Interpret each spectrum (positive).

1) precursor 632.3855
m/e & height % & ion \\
177.1125 & 15 & C8H17O4+ \\
173.0813 & 9 & C8H13O4+ \\
155.0706 & 34 & C8H11O3+ \\
133.0863 & 64 & C6H13O3+ \\
120.0811 & 11 &  \\
116.0709 & 10 &  \\
111.0443 & 20 & C6H7O2+ \\
99.0442 & 29 & C5H7O2+ \\
89.0598 & 100 & C4H9O2+ \\
87.0442 & 42 & C4H7O2+ \\
86.0966 & 42 &  \\
84.0810 & 11 &  \\
84.0446 & 10 &  \\
83.0494 & 11 & C5H7O+ \\
81.0337 & 13 & C5H5O+ \\
72.0811 & 23 &  \\
70.0655 & 32 &  \\
69.0339 & 17 & C4H5O+ \\
ID: Tentative composition C28H58NO14+. This spectrum alone may not be enough to confirm it. Confidence 0.63. Retention 163 s.

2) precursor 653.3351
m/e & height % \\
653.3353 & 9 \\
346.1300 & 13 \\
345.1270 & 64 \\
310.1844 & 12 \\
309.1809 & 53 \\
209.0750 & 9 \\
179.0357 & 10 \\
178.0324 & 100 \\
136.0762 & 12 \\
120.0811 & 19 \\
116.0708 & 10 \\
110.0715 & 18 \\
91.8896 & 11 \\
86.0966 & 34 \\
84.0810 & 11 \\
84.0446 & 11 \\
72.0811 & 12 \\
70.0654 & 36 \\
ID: Fragments with one fitting formula: 136.0762 C8H10NO+, 120.0811 C8H10N+, 116.0708 C5H10NO2+, 110.0715 C5H8N3+, 86.0966 C5H12N+, 84.0810 C5H10N+, 84.0446 C4H6NO+, 72.0811 C4H10N+, 70.0654 C4H8N+. Retention 167 s.

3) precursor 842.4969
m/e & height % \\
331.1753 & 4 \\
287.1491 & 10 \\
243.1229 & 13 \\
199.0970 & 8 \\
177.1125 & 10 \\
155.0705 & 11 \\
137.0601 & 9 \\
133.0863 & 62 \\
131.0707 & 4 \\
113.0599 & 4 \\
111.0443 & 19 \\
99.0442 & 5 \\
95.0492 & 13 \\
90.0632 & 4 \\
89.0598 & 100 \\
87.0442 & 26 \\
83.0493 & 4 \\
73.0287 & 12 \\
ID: Fragments with one fitting formula: 155.0705 C8H11O3+, 137.0601 C8H9O2+, 133.0863 C6H13O3+, 111.0443 C6H7O2+, 99.0442 C5H7O2+, 95.0492 C6H7O+, 89.0598 C4H9O2+, 87.0442 C4H7O2+, 73.0287 C3H5O2+. Retention 168 s.

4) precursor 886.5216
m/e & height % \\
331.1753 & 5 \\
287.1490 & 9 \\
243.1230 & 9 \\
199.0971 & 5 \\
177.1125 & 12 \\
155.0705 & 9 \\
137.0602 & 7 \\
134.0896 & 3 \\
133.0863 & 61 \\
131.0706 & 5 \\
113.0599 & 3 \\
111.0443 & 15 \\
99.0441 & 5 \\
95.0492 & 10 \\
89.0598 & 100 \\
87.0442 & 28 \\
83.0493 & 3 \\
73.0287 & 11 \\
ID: Fragments with one fitting formula: 155.0705 C8H11O3+, 137.0602 C8H9O2+, 133.0863 C6H13O3+, 111.0443 C6H7O2+, 95.0492 C6H7O+, 89.0598 C4H9O2+, 87.0442 C4H7O2+, 73.0287 C3H5O2+. Retention 171 s.

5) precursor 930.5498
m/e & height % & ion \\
331.1754 & 4 & C16H27O7+ \\
287.1490 & 7 & C14H23O6+ \\
243.1229 & 8 & C12H19O5+ \\
199.0971 & 5 & C10H15O4+ \\
177.1125 & 10 & C8H17O4+ \\
155.0705 & 7 & C8H11O3+ \\
137.0602 & 6 & C8H9O2+ \\
133.0863 & 55 & C6H13O3+ \\
131.0707 & 4 & C6H11O3+ \\
113.0599 & 3 &  \\
111.0443 & 13 & C6H7O2+ \\
99.0442 & 5 & C5H7O2+ \\
95.0492 & 10 & C6H7O+ \\
90.0632 & 4 &  \\
89.0598 & 100 & C4H9O2+ \\
87.0442 & 26 & C4H7O2+ \\
83.0493 & 3 &  \\
73.0287 & 10 & C3H5O2+ \\
ID: Ion C42H76N9O14+, likely [2M+NH4]+ of C21H36N4O7; structure open. Another ion of the same compound would help confirm this. Confidence 0.72. Retention 173 s.

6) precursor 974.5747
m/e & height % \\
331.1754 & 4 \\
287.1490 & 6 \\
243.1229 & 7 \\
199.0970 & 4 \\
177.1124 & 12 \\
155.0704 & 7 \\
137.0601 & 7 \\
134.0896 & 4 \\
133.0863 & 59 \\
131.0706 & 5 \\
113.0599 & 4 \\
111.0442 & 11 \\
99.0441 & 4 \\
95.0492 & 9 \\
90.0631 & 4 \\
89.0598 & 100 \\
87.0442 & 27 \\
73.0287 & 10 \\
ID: Fragments with one fitting formula: 155.0704 C8H11O3+, 137.0601 C8H9O2+, 133.0863 C6H13O3+, 111.0442 C6H7O2+, 95.0492 C6H7O+, 89.0598 C4H9O2+, 87.0442 C4H7O2+, 73.0287 C3H5O2+. Retention 175 s.

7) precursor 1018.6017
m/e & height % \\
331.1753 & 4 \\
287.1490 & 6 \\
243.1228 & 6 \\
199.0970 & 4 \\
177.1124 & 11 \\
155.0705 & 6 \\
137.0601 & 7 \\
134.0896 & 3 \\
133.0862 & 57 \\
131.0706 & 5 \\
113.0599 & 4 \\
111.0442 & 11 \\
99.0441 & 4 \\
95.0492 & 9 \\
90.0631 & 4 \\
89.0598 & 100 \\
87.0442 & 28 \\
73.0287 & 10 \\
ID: Fragments with one fitting formula: 155.0705 C8H11O3+, 137.0601 C8H9O2+, 133.0862 C6H13O3+, 131.0706 C6H11O3+, 111.0442 C6H7O2+, 95.0492 C6H7O+, 89.0598 C4H9O2+, 87.0442 C4H7O2+, 73.0287 C3H5O2+. Retention 177 s.

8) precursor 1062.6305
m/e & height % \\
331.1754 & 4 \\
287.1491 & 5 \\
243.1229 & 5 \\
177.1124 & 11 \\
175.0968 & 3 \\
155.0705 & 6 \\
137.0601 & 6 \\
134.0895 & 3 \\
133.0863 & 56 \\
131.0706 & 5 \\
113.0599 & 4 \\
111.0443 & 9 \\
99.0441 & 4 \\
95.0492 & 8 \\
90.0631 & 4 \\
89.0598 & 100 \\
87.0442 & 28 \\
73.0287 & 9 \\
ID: Fragments with one fitting formula: 155.0705 C8H11O3+, 137.0601 C8H9O2+, 133.0863 C6H13O3+, 111.0443 C6H7O2+, 95.0492 C6H7O+, 89.0598 C4H9O2+, 87.0442 C4H7O2+, 73.0287 C3H5O2+. Retention 179 s.

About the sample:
Source: Homo sapiens
Mass spectrometer: Q Exactive
Preparation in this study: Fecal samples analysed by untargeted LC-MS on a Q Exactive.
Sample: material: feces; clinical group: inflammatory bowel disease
Title: IBD Stool Samples Metabolomics
Repository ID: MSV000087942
